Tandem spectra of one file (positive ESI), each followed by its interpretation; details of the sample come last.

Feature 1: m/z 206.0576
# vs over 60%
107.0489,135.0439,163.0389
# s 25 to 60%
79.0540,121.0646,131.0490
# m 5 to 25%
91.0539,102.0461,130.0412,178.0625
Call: Probably not a sample metabolite as such: calcium adduct ion, CaC5H14N2O4+. RT = 8.2 min

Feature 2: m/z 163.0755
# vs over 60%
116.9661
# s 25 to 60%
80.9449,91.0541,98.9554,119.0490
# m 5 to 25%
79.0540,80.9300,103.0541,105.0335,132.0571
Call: The ion is C10H11O2+. Possibly formed in the source. RT = 7.2 min.
Fragment ions: m/z 79.0540 C6H7+ loss of C4H4O2 | m/z 91.0541 C7H7+ loss of C3H4O2 | m/z 103.0541 C8H7+ loss of C2H4O2 | m/z 105.0335 C7H5O+ loss of C3H6O | m/z 119.0490 C8H7O+ loss of C2H4O | m/z 132.0571 C9H8O+•

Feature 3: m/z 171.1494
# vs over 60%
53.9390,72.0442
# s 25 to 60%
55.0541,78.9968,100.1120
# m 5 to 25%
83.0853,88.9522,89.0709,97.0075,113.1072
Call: C9H19N2O+; most likely C9H18N2O as [M+H]+. No structure assigned. RT = 7.5 min.
Fragment ions: m/z 55.0541 C4H7+ | m/z 72.0442 C3H6NO+ loss of C6H13N | m/z 83.0853 C6H11+ loss of C3H8N2O | m/z 89.0709 C3H9N2O+ loss of C6H10 | m/z 100.1120 C6H14N+ loss of C3H5NO | m/z 113.1072 C6H13N2+ loss of C3H6O

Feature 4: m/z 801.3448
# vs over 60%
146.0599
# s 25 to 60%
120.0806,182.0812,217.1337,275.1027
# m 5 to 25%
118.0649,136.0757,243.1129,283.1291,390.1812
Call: Fragments with one fitting formula: 136.0757 C8H10NO+, 120.0806 C8H10N+, 118.0649 C8H8N+. RT = 6.2 min

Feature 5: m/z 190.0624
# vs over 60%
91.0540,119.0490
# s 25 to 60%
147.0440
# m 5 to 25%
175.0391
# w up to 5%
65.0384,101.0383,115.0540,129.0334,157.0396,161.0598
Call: Fragments with one fitting formula: 91.0540 C7H7+. Ranked ion formulas (unconfirmed): C7H13NO3P+ (score 0.24, explains 96%). RT = 8.2 min

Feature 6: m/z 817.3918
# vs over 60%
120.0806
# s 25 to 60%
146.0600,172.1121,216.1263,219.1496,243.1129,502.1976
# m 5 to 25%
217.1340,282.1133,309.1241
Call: Ion formula probably C46H53N6O8+. RT = 7.3 min.
Fragment ions: m/z 120.0806 C8H10N+ | m/z 146.0600 C9H8NO+ | m/z 172.1121 C12H14N+ | m/z 216.1263 C13H16N2O+• | m/z 217.1340 C13H17N2O+ | m/z 219.1496 C13H19N2O+ | m/z 243.1129 C14H15N2O2+ | m/z 282.1133 C17H16NO3+ | m/z 309.1241 C18H17N2O3+ | m/z 502.1976 C28H28N3O6+

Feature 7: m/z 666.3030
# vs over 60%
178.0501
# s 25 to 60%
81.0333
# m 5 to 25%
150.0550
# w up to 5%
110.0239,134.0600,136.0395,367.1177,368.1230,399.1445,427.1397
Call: Fragments with one fitting formula: 81.0333 C5H5O+. Ranked ion formulas (unconfirmed): C35H44N3O10+ (score 0.13, explains 100%). RT = 7.9 min

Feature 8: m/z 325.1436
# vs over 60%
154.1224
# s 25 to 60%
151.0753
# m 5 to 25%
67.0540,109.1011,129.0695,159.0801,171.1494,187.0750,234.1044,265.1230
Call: Ion formula probably C20H21O4+. Another ion of the same compound would help confirm this. Much of the strong signal is not assigned to this ion. RT = 6.9 min

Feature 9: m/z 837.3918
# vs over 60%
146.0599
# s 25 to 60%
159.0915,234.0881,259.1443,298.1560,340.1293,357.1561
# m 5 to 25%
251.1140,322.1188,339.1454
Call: Fragments with one fitting formula: 159.0915 C10H11N2+. RT = 6.4 min

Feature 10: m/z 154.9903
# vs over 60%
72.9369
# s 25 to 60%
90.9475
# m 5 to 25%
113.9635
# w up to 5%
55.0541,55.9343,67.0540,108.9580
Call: Likely inorganic or metal-containing ion. RT = 7.8 min

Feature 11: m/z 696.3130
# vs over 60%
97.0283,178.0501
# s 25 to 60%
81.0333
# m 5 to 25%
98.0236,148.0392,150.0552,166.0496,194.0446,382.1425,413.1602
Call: Fragments with one fitting formula: 98.0236 C4H4NO2+, 97.0283 C5H5O2+, 81.0333 C5H5O+. Ranked ion formulas (unconfirmed): C36H46N3O11+ (score 0.13, explains 90%). RT = 7.7 min

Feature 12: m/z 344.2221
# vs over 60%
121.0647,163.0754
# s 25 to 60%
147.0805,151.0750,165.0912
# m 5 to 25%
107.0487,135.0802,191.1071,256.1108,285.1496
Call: Ion formula probably C21H30NO3+. RT = 7.1 min.
Fragment ions: m/z 107.0487 C7H7O+ | m/z 121.0647 C8H9O+ | m/z 135.0802 C9H11O+ | m/z 147.0805 C10H11O+ | m/z 151.0750 C9H11O2+ | m/z 163.0754 C10H11O2+ | m/z 165.0912 C10H13O2+ | m/z 191.1071 C12H15O2+

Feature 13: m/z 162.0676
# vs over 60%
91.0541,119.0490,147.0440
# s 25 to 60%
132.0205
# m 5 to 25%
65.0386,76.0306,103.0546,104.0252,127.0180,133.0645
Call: Fragments with one fitting formula: 103.0546 C8H7+, 91.0541 C7H7+, 65.0386 C5H5+. RT = 8.2 min

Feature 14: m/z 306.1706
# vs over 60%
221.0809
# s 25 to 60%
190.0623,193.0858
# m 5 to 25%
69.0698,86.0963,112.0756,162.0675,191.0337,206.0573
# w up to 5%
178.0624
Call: Tentatively 1-piperidin-1-yl-3-(3,4,5-trimethoxyphenyl)prop-2-en-1-one, COc1cc(C=CC(=O)N2CCCCC2)cc(OC)c1OC (C17H23NO4, [M+H]+). Likely class: Cinnamic acids and derivatives. RT = 8.3 min.
Possible structures for C17H23NO4 [M+H]+ (probability): 0.67 1-piperidin-1-yl-3-(3,4,5-trimethoxyphenyl)prop-2-en-1-one, COc1cc(C=CC(=O)N2CCCCC2)cc(OC)c1OC | 0.33 something else
Fragment ions: m/z 69.0698 C5H9+ | m/z 86.0963 C5H12N+ | m/z 112.0756 C6H10NO+ | m/z 190.0623 C11H10O3+• | m/z 191.0337 C10H7O4+ | m/z 193.0858 C11H13O3+ | m/z 206.0573 C11H10O4+• | m/z 221.0809 C12H13O4+ loss of C5H11N

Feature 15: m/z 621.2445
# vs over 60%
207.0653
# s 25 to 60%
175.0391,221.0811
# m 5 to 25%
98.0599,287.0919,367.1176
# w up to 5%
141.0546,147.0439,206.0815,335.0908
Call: Fragments with one fitting formula: 98.0599 C5H8NO+. Ranked ion formulas (unconfirmed): C33H37N2O10+ (score 0.18, explains 100%). RT = 8.0 min

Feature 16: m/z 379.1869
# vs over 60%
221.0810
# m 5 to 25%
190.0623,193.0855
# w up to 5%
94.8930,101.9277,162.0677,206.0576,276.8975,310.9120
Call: C19H27N2O6+; most likely C19H26N2O6 as [M+H]+. No structure assigned. RT = 6.2 min.
Possible structures for C19H26N2O6 [M+H]+ (probability): 0.13 CCOC(=O)N1CCN(C(=O)C=Cc2cc(OC)c(OC)c(OC)c2)CC1 | 0.87 something else
Fragment ions: m/z 190.0623 C11H10O3+• | m/z 193.0855 C11H13O3+ | m/z 221.0810 C12H13O4+

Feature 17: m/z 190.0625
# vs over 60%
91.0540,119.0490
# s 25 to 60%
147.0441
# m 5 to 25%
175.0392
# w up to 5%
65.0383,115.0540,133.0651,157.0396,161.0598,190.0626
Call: Fragments with one fitting formula: 91.0540 C7H7+. Ranked ion formulas (unconfirmed): C7H13NO3P+ (score 0.45, explains 94%). RT = 7.4 min

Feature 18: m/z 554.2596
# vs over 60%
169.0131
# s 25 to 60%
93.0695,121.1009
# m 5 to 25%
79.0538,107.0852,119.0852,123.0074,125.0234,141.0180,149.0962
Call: Ranked ion formulas (unconfirmed): C27H40NO11+ (score 0.83, explains 100%). If right, neutral C27H36O11, [M+NH4]+. If C27H40NO11+: fragment formulas: 169.0131 C7H5O5+, 149.0962 C10H13O+, 141.0180 C6H5O4+, 125.0234 C6H5O3+, 121.1009 C9H13+, 119.0852 C9H11+, 107.0852 C8H11+, 93.0695 C7H9+, 79.0538 C6H7+. RT = 7.4 min

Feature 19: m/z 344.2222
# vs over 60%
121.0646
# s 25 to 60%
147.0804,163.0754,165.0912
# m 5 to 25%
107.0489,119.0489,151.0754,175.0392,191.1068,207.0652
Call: Ion formula probably C21H30NO3+. RT = 6.1 min.
Fragment ions: m/z 107.0489 C7H7O+ | m/z 119.0489 C8H7O+ | m/z 121.0646 C8H9O+ | m/z 147.0804 C10H11O+ | m/z 151.0754 C9H11O2+ | m/z 163.0754 C10H11O2+ | m/z 165.0912 C10H13O2+ | m/z 175.0392 C10H7O3+ | m/z 191.1068 C12H15O2+

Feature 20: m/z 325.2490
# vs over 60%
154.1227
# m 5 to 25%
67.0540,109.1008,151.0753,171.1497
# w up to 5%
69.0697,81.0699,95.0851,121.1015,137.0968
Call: C18H33N2O3+; most likely C18H32N2O3 as [M+H]+. No structure assigned. RT = 6.9 min.
Fragment ions: m/z 67.0540 C5H7+ | m/z 69.0697 C5H9+ | m/z 109.1008 C8H13+ | m/z 121.1015 C9H13+ | m/z 137.0968 C9H13O+ | m/z 151.0753 C9H11O2+ | m/z 154.1227 C9H16NO+ | m/z 171.1497 C9H19N2O+

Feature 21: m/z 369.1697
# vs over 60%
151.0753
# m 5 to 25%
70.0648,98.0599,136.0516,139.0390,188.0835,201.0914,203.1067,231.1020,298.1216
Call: Fragments with one fitting formula: 151.0753 C9H11O2+, 139.0390 C7H7O3+, 98.0599 C5H8NO+, 70.0648 C4H8N+. RT = 6.0 min

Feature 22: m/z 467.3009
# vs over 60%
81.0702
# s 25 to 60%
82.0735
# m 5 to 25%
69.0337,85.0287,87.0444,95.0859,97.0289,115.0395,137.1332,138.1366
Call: Ion formula probably C26H43O7+. RT = 6.5 min.
Fragment ions: m/z 69.0337 C4H5O+ | m/z 81.0702 C6H9+ | m/z 85.0287 C4H5O2+ | m/z 87.0444 C4H7O2+ | m/z 95.0859 C7H11+ | m/z 97.0289 C5H5O2+ | m/z 115.0395 C5H7O3+ | m/z 137.1332 C10H17+

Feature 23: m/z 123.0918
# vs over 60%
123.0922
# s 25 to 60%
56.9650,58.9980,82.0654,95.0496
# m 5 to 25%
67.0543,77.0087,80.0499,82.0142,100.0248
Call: Fragments with one fitting formula: 82.0654 C5H8N+, 80.0499 C5H6N+, 67.0543 C5H7+. RT = 7.8 min

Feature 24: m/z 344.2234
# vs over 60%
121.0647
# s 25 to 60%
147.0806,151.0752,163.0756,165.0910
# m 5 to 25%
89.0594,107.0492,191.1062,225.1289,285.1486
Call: Ion formula probably C21H30NO3+. RT = 8.0 min.
Fragment ions: m/z 107.0492 C7H7O+ | m/z 121.0647 C8H9O+ | m/z 147.0806 C10H11O+ | m/z 151.0752 C9H11O2+ | m/z 163.0756 C10H11O2+ | m/z 165.0910 C10H13O2+ | m/z 191.1062 C12H15O2+ | m/z 285.1486 C18H21O3+ loss of C3H9N

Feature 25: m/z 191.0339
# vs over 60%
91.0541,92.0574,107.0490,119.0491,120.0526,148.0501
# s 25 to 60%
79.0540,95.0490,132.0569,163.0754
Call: C10H7O4+; most likely C10H6O4 as [M+H]+. No structure assigned. RT = 8.2 min

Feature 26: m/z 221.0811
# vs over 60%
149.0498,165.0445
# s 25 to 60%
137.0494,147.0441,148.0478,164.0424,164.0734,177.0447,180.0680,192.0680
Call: The ion is C12H13O4+. This scan alone may not settle the call. Much of the strong signal is not assigned to this ion. RT = 8.2 min

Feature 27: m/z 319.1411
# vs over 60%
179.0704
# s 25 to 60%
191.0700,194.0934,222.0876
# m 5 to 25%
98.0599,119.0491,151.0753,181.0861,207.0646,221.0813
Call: Fragments with one fitting formula: 98.0599 C5H8NO+. Ranked ion formulas (unconfirmed): C15H19N4O4+ (score 0.11, explains 100%). RT = 8.0 min

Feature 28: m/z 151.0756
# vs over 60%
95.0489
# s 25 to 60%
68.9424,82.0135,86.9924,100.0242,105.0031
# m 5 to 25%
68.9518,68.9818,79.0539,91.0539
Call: The ion is C9H11O2+. Much of the strong signal is not assigned to this ion. RT = 8.0 min

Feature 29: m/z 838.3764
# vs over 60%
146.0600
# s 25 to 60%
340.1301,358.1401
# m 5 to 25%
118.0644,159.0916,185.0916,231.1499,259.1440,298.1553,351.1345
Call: Fragments with one fitting formula: 159.0916 C10H11N2+, 118.0644 C8H8N+. RT = 6.5 min

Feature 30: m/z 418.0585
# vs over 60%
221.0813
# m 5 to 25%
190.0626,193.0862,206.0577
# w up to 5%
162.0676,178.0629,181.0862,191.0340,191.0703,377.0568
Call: Ranked ion formulas (unconfirmed): C19H16NO8S+ (score 0.39, explains 100%). RT = 8.3 min

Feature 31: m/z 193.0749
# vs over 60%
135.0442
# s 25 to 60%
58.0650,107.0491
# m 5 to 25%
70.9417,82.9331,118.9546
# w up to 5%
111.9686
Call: Fragments with one fitting formula: 58.0650 C3H8N+. RT = 7.2 min

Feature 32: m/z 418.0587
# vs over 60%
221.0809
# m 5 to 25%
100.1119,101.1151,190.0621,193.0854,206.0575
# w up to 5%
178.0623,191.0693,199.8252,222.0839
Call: Fragments with one fitting formula: 100.1119 C6H14N+. Ranked ion formulas (unconfirmed): C19H16NO8S+ (score 0.23, explains 84%). RT = 7.4 min

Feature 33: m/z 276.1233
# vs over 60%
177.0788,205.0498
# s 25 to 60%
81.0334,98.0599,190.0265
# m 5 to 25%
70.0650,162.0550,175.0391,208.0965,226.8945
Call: Tentatively COc1cc2c(cc1C=CC(=O)N1CCCC1)OCO2 (C15H17NO4, [M+H]+). RT = 8.3 min.
Possible structures for C15H17NO4 [M+H]+ (probability): 0.58 COc1cc2c(cc1C=CC(=O)N1CCCC1)OCO2 | 0.13 COc1cc(C=CC(=O)N2CCCC2)cc2c1OCO2 | 0.04 COc1cc2occc2c(OC)c1C(=O)C=CN(C)C | 0.25 something else
Fragment ions: m/z 70.0650 C4H8N+ | m/z 81.0334 C5H5O+ | m/z 98.0599 C5H8NO+ | m/z 162.0550 C9H8NO2+ | m/z 175.0391 C10H7O3+ | m/z 177.0788 C10H11NO2+• | m/z 190.0265 C10H6O4+• | m/z 205.0498 C11H9O4+ loss of C4H9N | m/z 208.0965 C11H14NO3+ loss of C4H4O

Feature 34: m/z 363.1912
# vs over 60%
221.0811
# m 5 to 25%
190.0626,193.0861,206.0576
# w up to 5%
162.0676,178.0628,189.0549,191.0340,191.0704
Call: Tentatively COc1cc(C=CC(=O)NCCCN2CCCC2=O)cc(OC)c1OC (C19H26N2O5, [M+H]+). Likely class: Cinnamic acids and derivatives. RT = 7.4 min.
Possible structures for C19H26N2O5 [M+H]+ (probability): 0.68 COc1cc(C=CC(=O)NCCCN2CCCC2=O)cc(OC)c1OC | 0.03 COc1cc(C=CC(=O)N2CCC(N(C)C)CC2=O)cc(OC)c1OC | 0.29 something else
Fragment ions: m/z 190.0626 C11H10O3+• | m/z 193.0861 C11H13O3+ | m/z 221.0811 C12H13O4+

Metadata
Sample origin: Piper
Acquired on: Orbitrap ID-X
Preparation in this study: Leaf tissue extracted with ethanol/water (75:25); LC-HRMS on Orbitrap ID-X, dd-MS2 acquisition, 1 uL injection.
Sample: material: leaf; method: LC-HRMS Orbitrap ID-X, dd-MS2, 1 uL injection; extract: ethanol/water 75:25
Project: Piper Plants LC-HRMS Screening
Tags: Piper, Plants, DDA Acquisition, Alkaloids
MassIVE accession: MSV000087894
